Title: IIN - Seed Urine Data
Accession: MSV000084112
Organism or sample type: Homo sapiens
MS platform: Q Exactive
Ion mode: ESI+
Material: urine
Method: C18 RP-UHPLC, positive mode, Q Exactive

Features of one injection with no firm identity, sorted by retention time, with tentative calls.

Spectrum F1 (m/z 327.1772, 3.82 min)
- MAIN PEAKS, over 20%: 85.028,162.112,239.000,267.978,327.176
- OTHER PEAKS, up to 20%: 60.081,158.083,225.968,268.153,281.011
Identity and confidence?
Low-mass fragments fit 162.112 C7H16NO3+, 85.028 C4H5O2+, 60.081 C3H10N+. Commonly read as 85.028 (the acylcarnitine marker), though other structures fit. No confident formula. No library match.

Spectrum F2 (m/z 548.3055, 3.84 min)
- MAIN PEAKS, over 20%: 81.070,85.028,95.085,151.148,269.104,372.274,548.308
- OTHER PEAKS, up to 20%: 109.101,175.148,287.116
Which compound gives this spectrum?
Ion C26H46NO11+, likely [M+H]+ of C26H45NO11; structure open. Confidence 0.86.
Fragment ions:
81.070 C6H9+
85.028 C4H5O2+
95.085 C7H11+
109.101 C8H13+
151.148 C11H19+
175.148 C13H19+
269.104 C16H15NO3+•
287.116 C16H17NO4+•
372.274 C20H38NO5+ loss of C6H8O6
548.308 precursor

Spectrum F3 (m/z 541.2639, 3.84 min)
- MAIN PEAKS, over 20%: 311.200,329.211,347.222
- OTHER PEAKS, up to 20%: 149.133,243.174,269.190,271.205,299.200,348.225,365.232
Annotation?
Tentatively CC12CCC(OC3OC(C(=O)O)C(O)C(O)C3O)CC1CCC1C2C(=O)CC2(C)C1CCC2(O)C(=O)CO or a related isomer (C27H40O11, [M+H]+). Confidence 0.52.
Structure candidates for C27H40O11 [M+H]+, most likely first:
33% CC12CCC(OC3OC(C(=O)O)C(O)C(O)C3O)CC1CCC1C2C(=O)CC2(C)C1CCC2(O)C(=O)CO
23% CC12CCC(O)CC1CCC1C2C(=O)CC2(C)C1CCC2(O)C(=O)COC1OC(C(=O)O)C(O)C(O)C1O
44% other
Fragment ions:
149.133 C11H17+
243.174 C17H23O+
269.190 C19H25O+
271.205 C19H27O+
299.200 C20H27O2+
311.200 C21H27O2+
329.211 C21H29O3+
347.222 C21H31O4+ loss of C6H10O7
365.232 C21H33O5+ loss of C6H8O6

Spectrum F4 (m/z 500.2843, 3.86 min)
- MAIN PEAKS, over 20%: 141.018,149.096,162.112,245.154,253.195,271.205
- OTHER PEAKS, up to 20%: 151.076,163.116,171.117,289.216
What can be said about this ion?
Ion formula probably C25H42NO9+. Confidence 0.81.
Fragment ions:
141.018 C6H5O4+
149.096 C10H13O+
151.076 C9H11O2+
162.112 C7H16NO3+
171.117 C13H15+
245.154 C16H21O2+
253.195 C19H25+
271.205 C19H27O+
289.216 C19H29O2+

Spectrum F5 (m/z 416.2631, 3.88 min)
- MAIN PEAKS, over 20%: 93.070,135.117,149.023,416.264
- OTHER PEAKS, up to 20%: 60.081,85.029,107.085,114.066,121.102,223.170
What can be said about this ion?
Ion C21H38NO7+, likely [M+H]+ of C21H37NO7; structure open. Confidence 0.85.
Fragment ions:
60.081 C3H10N+
85.029 C4H5O2+
93.070 C7H9+
107.085 C8H11+
121.102 C9H13+
135.117 C10H15+
149.023 C8H5O3+
223.170 C14H23O2+ loss of C7H15NO5
416.264 precursor

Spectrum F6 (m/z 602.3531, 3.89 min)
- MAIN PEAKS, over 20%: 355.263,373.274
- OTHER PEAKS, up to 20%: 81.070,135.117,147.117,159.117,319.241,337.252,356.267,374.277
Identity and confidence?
Composition C30H52NO11+; not identified further. Some main peaks are unassigned, so the spectrum may be mixed.

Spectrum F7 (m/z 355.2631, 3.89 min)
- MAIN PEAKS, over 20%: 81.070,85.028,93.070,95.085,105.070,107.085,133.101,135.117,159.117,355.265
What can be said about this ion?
Low-mass fragments fit 159.117 C12H15+, 135.117 C10H15+, 133.101 C10H13+, 107.085 C8H11+, 105.070 C8H9+, 95.085 C7H11+, 93.070 C7H9+, 85.028 C4H5O2+, 81.070 C6H9+. No confident formula. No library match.

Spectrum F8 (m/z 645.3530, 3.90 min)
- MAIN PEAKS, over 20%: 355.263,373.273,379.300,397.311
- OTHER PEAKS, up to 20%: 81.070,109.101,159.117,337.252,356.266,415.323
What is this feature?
Low-mass fragments fit 159.117 C12H15+, 109.101 C8H13+, 81.070 C6H9+. Candidate ion formulas, none certain: C38H49N2O7+ 0.12. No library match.

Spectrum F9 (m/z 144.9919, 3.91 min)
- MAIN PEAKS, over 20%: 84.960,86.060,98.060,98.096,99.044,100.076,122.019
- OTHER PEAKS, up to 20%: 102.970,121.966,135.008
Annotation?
No confident formula. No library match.

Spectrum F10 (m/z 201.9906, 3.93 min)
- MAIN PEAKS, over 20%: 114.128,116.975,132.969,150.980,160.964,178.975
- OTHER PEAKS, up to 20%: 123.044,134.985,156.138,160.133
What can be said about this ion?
Reads as inorganic or metal-containing ion. Confidence 0.80.

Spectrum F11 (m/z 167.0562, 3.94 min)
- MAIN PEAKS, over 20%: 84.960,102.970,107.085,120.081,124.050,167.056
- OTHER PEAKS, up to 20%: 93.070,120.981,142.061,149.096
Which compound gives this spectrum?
Ion C6H7N4O2+, likely [M+H]+ of C6H6N4O2; structure open. Some main peaks are unassigned, so the spectrum may be mixed.

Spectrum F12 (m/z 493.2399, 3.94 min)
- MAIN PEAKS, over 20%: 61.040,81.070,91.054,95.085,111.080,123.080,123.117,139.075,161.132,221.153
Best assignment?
Low-mass fragments fit 161.132 C12H17+, 123.117 C9H15+, 123.080 C8H11O+, 111.080 C7H11O+, 95.085 C7H11+, 91.054 C7H7+, 81.070 C6H9+. Commonly read as 91.054 (benzyl or tropylium), though other structures fit. Candidate ion formulas, none certain: C21H37N2O11+ 0.13. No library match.

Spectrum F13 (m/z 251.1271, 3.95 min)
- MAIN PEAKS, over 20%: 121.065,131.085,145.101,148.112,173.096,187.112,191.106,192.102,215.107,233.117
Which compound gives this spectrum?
Precursor loses H2O to 233.117, 2 H2O to 215.107, C2H4O2 to 191.106, CH2O2 + H2O to 187.112. Low-mass fragments fit 148.112 C10H14N+, 145.101 C11H13+, 131.085 C10H11+, 121.065 C8H9O+. No confident formula. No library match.

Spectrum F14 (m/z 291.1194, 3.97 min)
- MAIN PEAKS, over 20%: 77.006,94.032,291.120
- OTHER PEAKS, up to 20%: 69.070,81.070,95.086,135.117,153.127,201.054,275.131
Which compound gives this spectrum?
Ion formula probably C14H20NaO5+. Another ion of the same compound would help confirm this.

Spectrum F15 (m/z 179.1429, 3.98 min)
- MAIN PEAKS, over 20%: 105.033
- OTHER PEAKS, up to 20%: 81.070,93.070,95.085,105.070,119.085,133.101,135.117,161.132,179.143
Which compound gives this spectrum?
Composition C12H19O+; not identified further. Some main peaks are unassigned, so the spectrum may be mixed.

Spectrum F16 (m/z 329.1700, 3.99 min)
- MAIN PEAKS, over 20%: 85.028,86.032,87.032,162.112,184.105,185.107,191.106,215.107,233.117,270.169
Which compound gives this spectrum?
Low-mass fragments fit 162.112 C7H16NO3+, 85.028 C4H5O2+. Candidate ion formulas, none certain: C15H25N2O6+ 0.22. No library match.

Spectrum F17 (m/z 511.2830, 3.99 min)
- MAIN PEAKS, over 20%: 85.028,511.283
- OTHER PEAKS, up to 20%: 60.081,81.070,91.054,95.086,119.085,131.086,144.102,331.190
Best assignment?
Low-mass fragments fit 144.102 C7H14NO2+, 131.086 C10H11+, 119.085 C9H11+, 95.086 C7H11+, 91.054 C7H7+, 85.028 C4H5O2+, 81.070 C6H9+, 60.081 C3H10N+. Commonly read as 85.028 (the acylcarnitine marker), though other structures fit. Candidate ion formulas, none certain: C26H43N2O6S+ 0.50. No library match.

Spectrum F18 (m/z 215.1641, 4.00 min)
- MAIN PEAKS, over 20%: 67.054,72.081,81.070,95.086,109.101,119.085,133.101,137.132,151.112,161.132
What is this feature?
Ion C12H23O3+, likely [M+H]+ of C12H22O3; structure open. Confidence 0.87.
Fragment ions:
67.054 C5H7+ loss of C7H16O3
81.070 C6H9+ loss of C6H14O3
95.086 C7H11+ loss of C5H12O3
109.101 C8H13+ loss of C4H10O3
119.085 C9H11+ loss of C3H12O3
133.101 C10H13+ loss of C2H10O3
137.132 C10H17+ loss of C2H6O3
151.112 C10H15O+ loss of C2H8O2
161.132 C12H17+ loss of 3 H2O

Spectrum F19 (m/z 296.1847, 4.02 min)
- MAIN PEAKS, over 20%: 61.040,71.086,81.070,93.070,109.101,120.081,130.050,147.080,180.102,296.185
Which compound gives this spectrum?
Ion formula probably C16H26NO4+. Another ion of the same compound would help confirm this. Confidence 0.64.
Fragment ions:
71.086 C5H11+
81.070 C6H9+
93.070 C7H9+
109.101 C8H13+ loss of C8H13NO4
120.081 C8H10N+ loss of C8H16O4
130.050 C5H8NO3+ loss of C11H18O
147.080 C10H11O+ loss of C6H15NO3
180.102 C10H14NO2+ loss of C6H12O2
296.185 precursor

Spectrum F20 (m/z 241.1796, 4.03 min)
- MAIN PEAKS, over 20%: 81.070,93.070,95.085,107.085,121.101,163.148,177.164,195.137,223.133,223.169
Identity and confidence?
Composition C14H25O3+; not identified further. Confidence 0.99.
Fragment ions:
81.070 C6H9+ loss of C8H16O3
93.070 C7H9+ loss of C7H16O3
95.085 C7H11+ loss of C7H14O3
107.085 C8H11+ loss of C6H14O3
121.101 C9H13+ loss of C5H12O3
163.148 C12H19+ loss of C2H6O3
177.164 C13H21+ loss of CH2O2 + H2O
195.137 C12H19O2+ loss of C2H6O
223.169 C14H23O2+ loss of H2O

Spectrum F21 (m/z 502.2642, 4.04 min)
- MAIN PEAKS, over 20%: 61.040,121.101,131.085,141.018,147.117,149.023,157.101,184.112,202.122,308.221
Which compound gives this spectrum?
Ion formula probably C24H40NO10+. Confidence 0.85.
Fragment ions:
121.101 C9H13+
131.085 C10H11+
141.018 C6H5O4+
147.117 C11H15+
149.023 C8H5O3+
157.101 C12H13+
184.112 C13H14N+
202.122 C13H16NO+
308.221 C18H30NO3+ loss of C6H10O7

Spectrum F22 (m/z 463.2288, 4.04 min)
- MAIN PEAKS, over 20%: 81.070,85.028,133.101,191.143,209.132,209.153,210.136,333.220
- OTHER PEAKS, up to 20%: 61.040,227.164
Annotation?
Low-mass fragments fit 133.101 C10H13+, 85.028 C4H5O2+, 81.070 C6H9+. Candidate ion formulas, none certain: C21H39N2O5S2+ 0.10. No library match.

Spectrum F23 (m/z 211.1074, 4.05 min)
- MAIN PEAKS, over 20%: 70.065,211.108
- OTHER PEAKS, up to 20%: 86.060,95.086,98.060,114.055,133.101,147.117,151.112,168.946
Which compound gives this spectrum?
Tentatively Cyclic-Pro-hyp, O=C1C2CC(O)CN2C(=O)C2CCCN12 or a related isomer (C10H14N2O3, [M+H]+). Confidence 0.58.
Structure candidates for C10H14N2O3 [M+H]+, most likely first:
58% Cyclic-Pro-hyp, O=C1C2CC(O)CN2C(=O)C2CCCN12
42% other
Fragment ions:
70.065 C4H8N+ loss of C6H7NO3
86.060 C4H8NO+ loss of C6H7NO2
95.086 C7H11+ loss of C3H4N2O3
98.060 C5H8NO+ loss of C5H7NO2
114.055 C5H8NO2+ loss of C5H7NO
211.108 precursor

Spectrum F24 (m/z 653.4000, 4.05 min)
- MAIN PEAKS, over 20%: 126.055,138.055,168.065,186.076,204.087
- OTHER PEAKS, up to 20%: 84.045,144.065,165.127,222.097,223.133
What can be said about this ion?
Tentatively CC(=O)NC1C(OC2CCC3(C)C(C2)CC(O)C2C3CCC3(C)C(C(C)CCC(=O)NCC(=O)O)CCC23)OC(CO)C(O)C1O or a related isomer (C34H56N2O10, [M+H]+). Confidence 0.51.
Structure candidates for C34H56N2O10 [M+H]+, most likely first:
30% CC(=O)NC1C(OC2CC3CC(O)CCC3(C)C3CCC4(C)C(C(C)CCC(=O)NCC(=O)O)CCC4C23)OC(CO)C(O)C1O
20% CC(=O)NC1C(OC2CCC3(C)C(C2)CC(O)C2C3CCC3(C)C(C(C)CCC(=O)NCC(=O)O)CCC23)OC(CO)C(O)C1O
50% other
Fragment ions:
84.045 C4H6NO+
126.055 C6H8NO2+
138.055 C7H8NO2+
144.065 C6H10NO3+
165.127 C11H17O+
168.065 C8H10NO3+
186.076 C8H12NO4+
204.087 C8H14NO5+
222.097 C8H16NO6+
223.133 C13H19O3+

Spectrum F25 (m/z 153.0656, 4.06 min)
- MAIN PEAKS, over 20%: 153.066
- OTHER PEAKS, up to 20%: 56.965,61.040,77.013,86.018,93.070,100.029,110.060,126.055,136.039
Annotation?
Likely N1-Methyl-2-pyridone-5-carboxamide, Cn1cc(C(N)=O)ccc1=O (C7H8N2O2, [M+H]+). Confidence 0.86.
Structure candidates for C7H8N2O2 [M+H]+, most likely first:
86% N1-Methyl-2-pyridone-5-carboxamide, Cn1cc(C(N)=O)ccc1=O
14% other
Fragment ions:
77.013 C4HN2+ loss of C3H8O2
110.060 C6H8NO+ loss of HNCO
126.055 C6H8NO2+ loss of HCN
136.039 C7H6NO2+ loss of NH3
153.066 precursor

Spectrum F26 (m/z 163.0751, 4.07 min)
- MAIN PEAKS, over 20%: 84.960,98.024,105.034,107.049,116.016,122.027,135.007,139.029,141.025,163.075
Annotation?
Low-mass fragments fit 107.049 C7H7O+. No confident formula. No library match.

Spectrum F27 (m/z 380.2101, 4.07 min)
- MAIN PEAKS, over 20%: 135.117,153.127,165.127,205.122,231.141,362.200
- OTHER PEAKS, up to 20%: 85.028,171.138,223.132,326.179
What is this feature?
Ion formula probably C17H34NO6S+. Confidence 0.58.
Fragment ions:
85.028 C4H5O2+
135.117 C10H15+
153.127 C10H17O+
165.127 C11H17O+
171.138 C10H19O2+
205.122 C13H17O2+ loss of C4H17NO4S
231.141 C12H23O2S+ loss of C5H11NO4
326.179 C17H28NO3S+ loss of 3 H2O
362.200 C17H32NO5S+ loss of H2O

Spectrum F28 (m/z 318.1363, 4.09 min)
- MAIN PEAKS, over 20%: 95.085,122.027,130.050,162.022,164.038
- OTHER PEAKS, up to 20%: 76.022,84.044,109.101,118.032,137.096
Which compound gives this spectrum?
Ion formula probably C14H24NO5S+. Confidence 0.53.
Fragment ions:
76.022 C2H6NS+
84.044 C4H6NO+
95.085 C7H11+
109.101 C8H13+
118.032 C4H8NOS+
122.027 C3H8NO2S+ loss of C11H16O3
130.050 C5H8NO3+ loss of C9H16O2S
137.096 C9H13O+ loss of C5H11NO4S
162.022 C5H8NO3S+ loss of C9H16O2
164.038 C5H10NO3S+ loss of C9H14O2

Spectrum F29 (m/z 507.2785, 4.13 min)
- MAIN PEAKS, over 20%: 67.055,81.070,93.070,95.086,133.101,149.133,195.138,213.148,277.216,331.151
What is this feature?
Ion formula probably C24H43O11+. Confidence 0.70.
Fragment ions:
67.055 C5H7+
81.070 C6H9+
93.070 C7H9+
95.086 C7H11+
133.101 C10H13+
149.133 C11H17+
195.138 C12H19O2+
213.148 C12H21O3+
277.216 C18H29O2+

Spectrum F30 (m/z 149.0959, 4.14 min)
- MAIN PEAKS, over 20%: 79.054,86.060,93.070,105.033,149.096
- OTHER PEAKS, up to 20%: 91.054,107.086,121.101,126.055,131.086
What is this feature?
Composition C10H13O+; not identified further. Confidence 1.00.
Fragment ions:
79.054 C6H7+ loss of C4H6O
91.054 C7H7+ loss of C3H6O
93.070 C7H9+ loss of C3H4O
105.033 C7H5O+ loss of C3H8
107.086 C8H11+ loss of C2H2O
121.101 C9H13+ loss of CO
131.086 C10H11+ loss of H2O
149.096 precursor

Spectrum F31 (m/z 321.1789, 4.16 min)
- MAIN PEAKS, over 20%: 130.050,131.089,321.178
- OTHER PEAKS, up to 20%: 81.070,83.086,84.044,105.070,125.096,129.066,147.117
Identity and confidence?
Low-mass fragments fit 147.117 C11H15+, 130.050 C5H8NO3+, 129.066 C5H9N2O2+, 125.096 C8H13O+, 105.070 C8H9+, 84.044 C4H6NO+, 83.086 C6H11+, 81.070 C6H9+. Commonly read as 84.044 (glutamate or glutamine fragment), though other structures fit. No confident formula. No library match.

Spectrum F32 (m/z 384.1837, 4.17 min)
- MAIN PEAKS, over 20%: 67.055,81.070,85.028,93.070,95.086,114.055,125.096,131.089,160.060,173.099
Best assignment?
Ion formula probably C19H30NO5S+. Another ion of the same compound would help confirm this. Confidence 0.64.
Fragment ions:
67.055 C5H7+
81.070 C6H9+
85.028 C4H5O2+
93.070 C7H9+
95.086 C7H11+
114.055 C5H8NO2+
125.096 C8H13O+
131.089 C7H15S+
160.060 C6H10NO4+
173.099 C9H17OS+

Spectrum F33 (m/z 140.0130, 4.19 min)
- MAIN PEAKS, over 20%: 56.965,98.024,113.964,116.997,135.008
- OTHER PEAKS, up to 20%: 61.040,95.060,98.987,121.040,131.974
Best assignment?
No confident formula. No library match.

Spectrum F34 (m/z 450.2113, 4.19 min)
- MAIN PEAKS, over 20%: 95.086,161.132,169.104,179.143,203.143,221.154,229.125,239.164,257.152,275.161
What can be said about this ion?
Low-mass fragments fit 161.132 C12H17+, 95.086 C7H11+. No confident formula. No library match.
